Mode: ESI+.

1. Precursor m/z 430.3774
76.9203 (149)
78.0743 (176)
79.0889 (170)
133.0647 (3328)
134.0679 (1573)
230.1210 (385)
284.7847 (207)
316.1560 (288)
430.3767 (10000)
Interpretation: Ion C25H49N3NaO+, likely [M+Na]+ of C25H49N3O; structure open. Another ion of the same compound would help confirm this. Confidence 0.77. It comes off at 4.4 min.
Peaks: 133.0647 C9H9O+ | 430.3767 C25H49N3NaO+ (precursor)

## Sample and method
Organism or sample type: Zea mays, Bacillus subtilis
Acquired on: Q-Exactive
Preparation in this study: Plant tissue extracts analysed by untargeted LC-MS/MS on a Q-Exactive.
Material: seed
Time: time point T3
Title: Corn Time Laps II
Accession: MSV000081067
